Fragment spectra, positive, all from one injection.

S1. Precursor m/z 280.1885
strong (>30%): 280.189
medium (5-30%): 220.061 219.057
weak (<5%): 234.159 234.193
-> Ion formula C14H27NNaO3+; adduct and structure open. This ion alone may not settle the call. It comes off at 9.1 min.

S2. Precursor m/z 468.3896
strong (>30%): 89.060 133.086
medium (5-30%): 85.101 [C6H13+] 177.112 451.362 [C24H51O7+ (loss of NH3)] 283.176 [C12H27O7+]
weak (<5%): 257.247 [C16H33O2+] 97.101 117.091 195.123 87.044 99.117 239.150 130.086
-> C24H54NO7+; most likely C24H50O7 as [M+NH4]+. No structure assigned. It comes off at 10.9 min.
Ranked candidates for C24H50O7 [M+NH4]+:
Hexaethylene glycol monododecyl ether, CCCCCCCCCCCCOCCOCCOCCOCCOCCOCCO, p=0.38
CCCCCCCCCCC(C)OCCOCCOCCOCCOCCOCCO (in silico), p=0.05
other, p=0.57

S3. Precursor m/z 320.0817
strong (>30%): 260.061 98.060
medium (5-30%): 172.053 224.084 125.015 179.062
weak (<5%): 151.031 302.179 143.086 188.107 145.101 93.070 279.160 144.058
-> Precursor loses C2H4O2 to 260.061. By mass alone: 98.060 C5H8NO+. Formula candidates: C14H20Cl2NO3+ 0.12. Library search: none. It comes off at 8.0 min.

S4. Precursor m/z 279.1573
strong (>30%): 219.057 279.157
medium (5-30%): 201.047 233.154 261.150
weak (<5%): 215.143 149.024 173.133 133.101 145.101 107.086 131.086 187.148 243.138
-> Tentative composition C14H24NaO4+. This ion alone may not settle the call. It comes off at 8.6 min.

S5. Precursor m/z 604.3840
strong (>30%): 177.127 [C12H17O+ from *Cc1cc(C)c(O)c(C(C)(C)C)c1] 263.164 [C16H23O3+ from *CCOC(=O)CCc1cc(C)c(O)c(C(C)(C)C)c1] 207.102 [C12H15O3+] 87.044 [C4H7O2+]
medium (5-30%): 121.065 [C8H9O+] 163.075 [C10H11O2+]
weak (<5%): 219.138 [C14H19O2+ from *C(=O)CCc1cc(C)c(O)c(C(C)(C)C)c1] 263.136
-> Likely Cc1cc(CCC(=O)OCCOCCOCCOC(=O)CCc2cc(C)c(O)c(C(C)(C)C)c2)cc(C(C)(C)C)c1O (C34H50O8, [M+NH4]+). It comes off at 10.7 min.
Ranked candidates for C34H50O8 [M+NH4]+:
Cc1cc(CCC(=O)OCCOCCOCCOC(=O)CCc2cc(C)c(O)c(C(C)(C)C)c2)cc(C(C)(C)C)c1O, p=0.85
other, p=0.15

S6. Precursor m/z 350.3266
strong (>30%): 151.097 [C6H15O4+] 89.060 85.101 [C6H13+]
medium (5-30%): 133.086 333.300 [C19H41O4+ (loss of NH3)] 309.204
weak (<5%): 107.070 [C4H11O3+] 99.117 304.261 227.200 135.117 87.044 175.029 109.101
-> Tentatively 2-[2-(2-tridecoxyethoxy)ethoxy]ethanol, CCCCCCCCCCCCCOCCOCCOCCO or a related isomer (C19H40O4, [M+NH4]+). Class: Organooxygen compounds. It comes off at 10.9 min.
Ranked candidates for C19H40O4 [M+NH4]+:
2-[2-(2-tridecoxyethoxy)ethoxy]ethanol, CCCCCCCCCCCCCOCCOCCOCCO, p=0.57
other, p=0.43

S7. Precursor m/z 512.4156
strong (>30%): 89.060 [C4H9O2+] 133.086 [C6H13O3+]
medium (5-30%): 85.101 [C6H13+] 177.112 [C8H17O4+]
weak (<5%): 257.247 [C16H33O2+] 117.091 283.262 495.392 301.274 256.264 97.101 87.044 327.201 111.117
-> Tentatively Dodecylheptaglycol, CCCCCCCCCCCCOCCOCCOCCOCCOCCOCCOCCO or a related isomer (C26H54O8, [M+NH4]+). It comes off at 10.9 min.
Ranked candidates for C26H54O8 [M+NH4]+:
Dodecylheptaglycol, CCCCCCCCCCCCOCCOCCOCCOCCOCCOCCOCCO, p=0.70
other, p=0.30

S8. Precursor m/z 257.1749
strong (>30%): 257.175 [C14H25O4+ precursor] 175.148 [C13H19+ (loss of CH6O4)] 119.086 [C9H11+] 193.159 [C13H21O+ (loss of CH2O2 + H2O)]
medium (5-30%): 221.154 [C14H21O2+ (loss of 2 H2O)] 95.086 [C7H11+] 109.101 [C8H13+] 137.096 [C9H13O+] 133.101 [C10H13+] 203.143 [C14H19O+ (loss of 3 H2O)] 93.070 [C7H9+] 185.132 [C14H17+ (loss of H8O4)] 81.070 [C6H9+] 123.080 [C8H11O+]
-> Tentatively the lipid FA 14:2;O2 (C14H24O4, [M+H]+). It comes off at 8.6 min.

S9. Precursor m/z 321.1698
strong (>30%): 321.170 [C18H25O5+ precursor] 303.159 [C18H23O4+ (loss of H2O)] 275.165 [C17H23O3+ (loss of CH2O2)] 257.154 [C17H21O2+ (loss of CH2O2 + H2O)] 261.064 285.149 [C18H21O3+ (loss of 2 H2O)] 98.060 133.101 [C10H13+] 229.159 [C16H21O+ (loss of C2H4O4)] 159.117 [C12H15+] 107.086 [C8H11+]
medium (5-30%): 215.144 [C15H19O+] 173.133 [C13H17+] 119.086 [C9H11+]
-> C18H25O5+; most likely C18H24O5 as [M+H]+. No structure assigned. It comes off at 8.0 min.

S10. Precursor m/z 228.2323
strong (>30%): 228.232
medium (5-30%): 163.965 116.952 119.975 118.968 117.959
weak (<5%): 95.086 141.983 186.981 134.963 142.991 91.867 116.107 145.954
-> Ion formula C14H30NO+; adduct and structure open. It comes off at 10.8 min.

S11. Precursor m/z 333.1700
strong (>30%): 333.169 [C19H25O5+ precursor] 287.164 [C18H23O3+ (loss of CH2O2)] 287.201 315.160 [C19H23O4+ (loss of H2O)] 315.196 107.086 [C8H11+] 273.185 119.086 [C9H11+] 297.186 241.122 [C16H17O2+ (loss of C3H8O3)] 269.155 173.133 [C13H17+] 171.117 [C13H15+] 297.149 [C19H21O3+ (loss of 2 H2O)]
-> Ion formula C19H25O5+; adduct and structure open. A better scan would help confirm this. It comes off at 9.1 min.

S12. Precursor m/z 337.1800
strong (>30%): 295.169 [C20H23O2+ (loss of C2H2O)] 277.159 [C20H21O+ (loss of C2H4O2)] 249.128 [C18H17O+ (loss of C4H8O2)] 319.168 197.096 [C14H13O+] 337.176 156.102
medium (5-30%): 81.070 [C6H9+] 269.187 195.081 [C14H11O+] 301.157 173.059 [C11H9O2+] 183.081 [C13H11O+] 95.086 [C7H11+]
-> Tentative composition C22H25O3+. It comes off at 9.3 min.

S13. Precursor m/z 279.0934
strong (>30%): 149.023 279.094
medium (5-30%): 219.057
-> Ion formula C18H16OP+; adduct and structure open. A better scan would help confirm this. Some main peaks are unassigned, so the spectrum may be mixed. It comes off at 10.6 min.

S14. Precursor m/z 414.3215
strong (>30%): 271.154 [C14H23O5+] 121.065 [C8H9O+] 89.060 165.091 [C10H13O2+]
medium (5-30%): 85.101 [C6H13+] 133.086 209.117 [C12H17O3+] 93.070 [C7H9+] 177.113 95.049 [C6H7O+] 183.101 [C10H15O3+] 291.234 397.295 [C23H41O5+ (loss of NH3)]
weak (<5%): 147.081 [C10H11O+]
-> C23H44NO5+; most likely C23H40O5 as [M+NH4]+. No structure assigned. It comes off at 10.7 min.
Ranked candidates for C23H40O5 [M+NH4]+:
CCCCCCC(C)(C)c1ccc(OCCOCCOCCOCCO)cc1, p=0.30
other, p=0.70

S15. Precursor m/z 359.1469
strong (>30%): 359.146 [C18H24NaO6+ precursor] 341.177
medium (5-30%): 295.172 313.179 253.159 299.165 323.164 107.086 [C8H11+] 281.153 157.101 [C12H13+] 133.101 [C10H13+] 145.101 [C11H13+] 119.086 [C9H11+] 159.117 [C12H15+]
-> Tentative composition C18H24NaO6+. A better scan would help confirm this. It comes off at 8.2 min.

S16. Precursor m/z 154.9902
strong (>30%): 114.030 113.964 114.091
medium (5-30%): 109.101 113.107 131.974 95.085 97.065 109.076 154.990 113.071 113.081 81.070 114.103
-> Formula: undetermined. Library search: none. It comes off at 10.8 min.

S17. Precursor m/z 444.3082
strong (>30%): 199.073 [C6H16O5P+] 299.162 [C12H28O6P+]
medium (5-30%): 399.251 [C18H40O7P+ (loss of C2H7N)] 101.096 [C6H13O+] 83.086 [C6H11+] 143.010 [C2H8O5P+] 98.984 [H4O4P+]
weak (<5%): 125.000 [C2H6O4P+] 225.089 243.100
-> C20H47NO7P+; most likely C20H43O7P as [M+NH4]+. No structure assigned. It comes off at 10.4 min.
Ranked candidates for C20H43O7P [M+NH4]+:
CCCCCCOCCOP(=O)(OCCOCCCC)OCCOCCCC (in silico), p=0.10
other, p=0.90

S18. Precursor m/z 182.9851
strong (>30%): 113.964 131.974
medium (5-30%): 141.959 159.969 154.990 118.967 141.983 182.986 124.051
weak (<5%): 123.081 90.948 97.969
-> Reads as inorganic or metal-containing ion. A better scan would help confirm this. It comes off at 10.8 min.

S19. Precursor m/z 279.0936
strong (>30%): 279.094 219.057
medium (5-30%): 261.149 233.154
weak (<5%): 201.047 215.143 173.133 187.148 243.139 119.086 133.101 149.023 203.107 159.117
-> Ion formula C18H16OP+; adduct and structure open. It comes off at 8.1 min.

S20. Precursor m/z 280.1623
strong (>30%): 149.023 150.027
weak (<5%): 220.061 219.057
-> C16H23O4+; most likely C16H22O4 as [M+H]+. No structure assigned. Class: Benzene and substituted derivatives. What was isolated is the M+1 isotope of that ion. It comes off at 10.6 min.

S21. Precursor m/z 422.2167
strong (>30%): 345.170 [C20H25O5+ (loss of C2H7NO2)] 405.189
medium (5-30%): 387.175 183.118 [C14H15+] 359.186 [C21H27O5+ (loss of CH5NO2)] 422.217 [C22H32NO7+ precursor] 341.174 [C21H25O4+ (loss of CH7NO3)] 387.219 369.208 369.169 [C22H25O5+ (loss of 2 H2O + NH3)] 171.117 [C13H15+] 157.102 [C12H13+] 341.212 173.096 [C12H13O+]
-> C22H32NO7+; most likely C22H28O7 as [M+NH4]+. No structure assigned. It comes off at 7.8 min.

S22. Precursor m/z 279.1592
strong (>30%): 219.057 233.154 [C15H21O2+ (loss of CH2O2)] 261.149 [C16H21O3+ (loss of H2O)]
medium (5-30%): 279.157 [C16H23O4+ precursor] 215.143 [C15H19O+ (loss of CH2O2 + H2O)] 243.139 [C16H19O2+ (loss of 2 H2O)] 119.086 [C9H11+] 201.046 173.132 [C13H17+] 133.101 [C10H13+] 203.107 [C13H15O2+ (loss of C3H8O2)] 187.148 [C14H19+ (loss of C2H4O4)] 177.091 [C11H13O2+] 147.117 [C11H15+]
-> C16H23O4+; most likely C16H22O4 as [M+H]+. No structure assigned. It comes off at 8.0 min.

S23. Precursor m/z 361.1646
strong (>30%): 361.163 [C20H25O6+ precursor] 297.185 343.191
medium (5-30%): 287.201 343.154 [C20H23O5+ (loss of H2O)] 171.117 [C13H15+] 315.159 [C19H23O4+ (loss of CH2O2)] 297.149 [C19H21O3+ (loss of CH2O2 + H2O)] 315.196 157.102 [C12H13+] 131.086 [C10H11+] 119.086 [C9H11+] 121.101 [C9H13+] 325.181
-> C20H25O6+; most likely C20H24O6 as [M+H]+. No structure assigned. It comes off at 7.9 min.

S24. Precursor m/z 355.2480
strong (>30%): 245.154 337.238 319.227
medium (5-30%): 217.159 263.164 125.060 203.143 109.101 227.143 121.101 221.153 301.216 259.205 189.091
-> C20H35O5+; most likely C20H34O5 as [M+H]+. No structure assigned. Some main peaks are unassigned, so the spectrum may be mixed. It comes off at 9.9 min.

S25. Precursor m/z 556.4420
strong (>30%): 89.060 [C4H9O2+] 133.086 [C6H13O3+]
medium (5-30%): 85.101 [C6H13+] 177.113 [C8H17O4+] 87.044 [C4H7O2+]
weak (<5%): 117.091 [C6H13O2+] 257.247 91.866 539.414 99.117 97.101 213.220 111.117 131.070
-> Tentatively Octaethylene glycol monododecyl ether, CCCCCCCCCCCCOCCOCCOCCOCCOCCOCCOCCOCCO or a related isomer (C28H58O9, [M+NH4]+). It comes off at 10.9 min.
Ranked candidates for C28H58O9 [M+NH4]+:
Octaethylene glycol monododecyl ether, CCCCCCCCCCCCOCCOCCOCCOCCOCCOCCOCCOCCO, p=0.58
other, p=0.42

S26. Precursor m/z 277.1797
strong (>30%): 235.169 [C15H23O2+ (loss of C2H2O)] 277.180 [C17H25O3+ precursor]
medium (5-30%): 179.107 [C11H15O2+ (loss of C6H10O)]
-> C17H25O3+; most likely C17H24O3 as [M+H]+. No structure assigned. It comes off at 10.5 min.
Ranked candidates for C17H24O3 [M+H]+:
(3,6-ditert-butyl-2-formylphenyl) acetate, CC(=O)Oc1c(C(C)(C)C)ccc(C(C)(C)C)c1C=O, p=0.09
(2,6-ditert-butyl-4-formylphenyl) acetate, CC(=O)Oc1c(C(C)(C)C)cc(C=O)cc1C(C)(C)C, p=0.04
CC(=O)OC=C1C=C(C(C)(C)C)C(=O)C(C(C)(C)C)=C1, p=0.03
other, p=0.84

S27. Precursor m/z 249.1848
strong (>30%): 249.185 [C16H25O2+ precursor] 193.122 [C12H17O2+ from *c1cc(C(C)=O)cc(C(C)(C)C)c1O]
medium (5-30%): 137.060 [C8H9O2+]
weak (<5%): 143.997 161.096 175.112 95.085 84.960 203.106 106.977
-> Likely 3',5'-Bis(tert-butyl)-4'-hydroxyacetophenone, CC(=O)c1cc(C(C)(C)C)c(O)c(C(C)(C)C)c1 (C16H24O2, [M+H]+). It comes off at 10.3 min.
Ranked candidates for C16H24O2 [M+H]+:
3',5'-Bis(tert-butyl)-4'-hydroxyacetophenone, CC(=O)c1cc(C(C)(C)C)c(O)c(C(C)(C)C)c1, p=0.84
1-(3,5-dibutyl-4-hydroxyphenyl)ethanone, CCCCc1cc(C(C)=O)cc(CCCC)c1O, p=0.04
other, p=0.12

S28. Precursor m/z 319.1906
strong (>30%): 301.180 [C19H25O3+ (loss of H2O)] 319.191 [C19H27O4+ precursor] 201.128 [C14H17O+] 171.117 [C13H15+] 273.185 [C18H25O2+ (loss of CH2O2)] 255.174 [C18H23O+ (loss of CH2O2 + H2O)] 283.169 [C19H23O2+ (loss of 2 H2O)] 245.154 [C16H21O2+ (loss of C3H6O2)] 227.144 [C16H19O+ (loss of C3H8O3)] 273.150 199.112 [C14H15O+] 133.101 [C10H13+] 161.096 [C11H13O+] 157.101 [C12H13+]
-> Ion formula C19H27O4+; adduct and structure open. A better scan would help confirm this. It comes off at 7.8 min.

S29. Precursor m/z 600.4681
strong (>30%): 89.060 [C4H9O2+] 133.086 [C6H13O3+]
medium (5-30%): 85.101 [C6H13+] 177.112 [C8H17O4+] 117.091 [C6H13O2+] 87.044 [C4H7O2+]
weak (<5%): 377.453 227.797 161.101 85.884 96.988
-> [M+NH4]+ of C30H62O10; probably Polidocanol, CCCCCCCCCCCCOCCOCCOCCOCCOCCOCCOCCOCCOCCO or a near isomer. Class: Organooxygen compounds. It comes off at 10.9 min.
Ranked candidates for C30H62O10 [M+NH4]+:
Polidocanol, CCCCCCCCCCCCOCCOCCOCCOCCOCCOCCOCCOCCOCCO, p=0.86
other, p=0.14

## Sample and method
Source given for the study: environmental samples
Instrument: Q Exactive
Study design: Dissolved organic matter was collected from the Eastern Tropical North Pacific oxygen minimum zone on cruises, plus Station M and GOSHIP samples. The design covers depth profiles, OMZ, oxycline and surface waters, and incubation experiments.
Sample metadata: setting: oxycline; material: dissolved organic matter from seawater (PPL extract); extract: solid phase extraction (PPL), methanol; method: C18 reverse phase, Q Exactive, positive ESI
Dataset: Lab ETNP 2017 and 2018
Tags: DOM, marine metabolomes
Accession: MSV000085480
